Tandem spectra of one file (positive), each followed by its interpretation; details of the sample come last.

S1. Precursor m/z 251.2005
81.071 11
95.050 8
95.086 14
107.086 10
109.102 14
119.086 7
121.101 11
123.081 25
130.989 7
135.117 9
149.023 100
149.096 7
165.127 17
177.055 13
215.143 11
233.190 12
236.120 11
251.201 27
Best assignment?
The ion is C16H27O2+. Observed at 10.2 min.

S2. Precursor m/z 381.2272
111.044 5 C6H7O2+
153.055 10 C8H9O3+
181.050 11 C9H9O4+
181.122 4 C11H17O2+
191.107 9 C12H15O2+
209.117 97 C12H17O3+
219.101 6 C13H15O3+
237.112 100 C13H17O4+
293.175 15 C17H25O4+
Best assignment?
The ion is C21H33O6+. A better scan would help confirm this. Confidence 0.95. Observed at 10.2 min.

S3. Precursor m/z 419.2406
93.070 16 C7H9+
95.086 17 C7H11+
107.086 18 C8H11+
109.065 16 C7H9O+
109.101 15 C8H13+
115.076 41 C6H11O2+
119.086 17 C9H11+
121.102 15 C9H13+
129.018 30 C5H5O4+
133.101 14
147.117 14 C11H15+
149.096 14 C10H13O+
157.014 22 C6H5O5+
161.096 14 C11H13O+
173.096 12 C12H13O+
183.117 12 C14H15+
383.222 17
419.242 100 precursor
Identity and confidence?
Ion formula probably C22H36NaO6+. Confidence 0.60. Observed at 10.1 min.

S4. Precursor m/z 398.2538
95.086 12 C7H11+
99.044 13 C5H7O2+
109.102 11 C8H13+
119.086 9 C9H11+
121.102 9 C9H13+
133.101 10
145.101 13
171.117 11 C13H15+
183.117 9 C14H15+
209.117 13 C12H17O3+
237.112 15 C13H17O4+
237.129 11
295.169 40 C20H23O2+
313.180 100 C20H25O3+
349.158 21
363.197 10
380.316 12
381.204 10
What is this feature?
C21H36NO6+; most likely C21H32O6 as [M+NH4]+. No structure assigned. Confidence 0.70. Observed at 10.2 min.

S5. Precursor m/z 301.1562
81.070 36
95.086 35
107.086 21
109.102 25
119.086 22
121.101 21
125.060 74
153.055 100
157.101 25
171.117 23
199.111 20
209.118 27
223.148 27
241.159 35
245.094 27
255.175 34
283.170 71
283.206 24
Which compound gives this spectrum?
Neutral losses: C4H8 to 245.094. Small ions: 171.117 C13H15+, 157.101 C12H13+, 153.055 C8H9O3+, 125.060 C7H9O2+, 121.101 C9H13+, 119.086 C9H11+, 109.102 C8H13+, 107.086 C8H11+, 95.086 C7H11+, 81.070 C6H9+. No formula scored well. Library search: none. Observed at 10.1 min.

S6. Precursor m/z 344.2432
81.070 23 C6H9+
95.086 22 C7H11+
107.086 45 C8H11+
109.101 19 C8H13+
115.039 27 C5H7O3+
119.086 22 C9H11+
121.101 35 C9H13+
133.101 18
149.096 31 C10H13O+
165.091 96 C10H13O2+
167.107 44 C10H15O2+
179.106 24 C11H15O2+
193.086 66
199.133 100 C11H19O3+
225.110 19
309.184 19
309.241 23
327.196 26
What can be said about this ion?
Ion formula probably C18H34NO5+. Confidence 0.84. Observed at 10.1 min.

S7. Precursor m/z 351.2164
81.071 10 C6H9+
93.071 7 C7H9+
95.086 11 C7H11+
107.086 9 C8H11+
109.101 11 C8H13+
119.085 7 C9H11+
121.102 8 C9H13+
133.101 8
145.101 6
153.055 8 C8H9O3+
163.112 8 C11H15O+
171.117 6 C13H15+
191.106 8
209.117 100 C12H17O3+
237.112 97 C13H17O4+
277.216 8 C18H29O2+
293.176 11 C17H25O4+
295.153 9
Annotation?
C20H31O5+; most likely C20H30O5 as [M+H]+. No structure assigned. Confidence 0.74. Observed at 10.4 min.

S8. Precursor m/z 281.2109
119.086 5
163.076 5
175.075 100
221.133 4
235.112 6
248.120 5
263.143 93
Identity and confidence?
Ion formula probably C17H29O3+. A better scan would help confirm this. Some main peaks are unassigned, so the spectrum may be mixed. Observed at 10.3 min.

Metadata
Source given for the study: environmental samples
Instrument: Q Exactive
Preparation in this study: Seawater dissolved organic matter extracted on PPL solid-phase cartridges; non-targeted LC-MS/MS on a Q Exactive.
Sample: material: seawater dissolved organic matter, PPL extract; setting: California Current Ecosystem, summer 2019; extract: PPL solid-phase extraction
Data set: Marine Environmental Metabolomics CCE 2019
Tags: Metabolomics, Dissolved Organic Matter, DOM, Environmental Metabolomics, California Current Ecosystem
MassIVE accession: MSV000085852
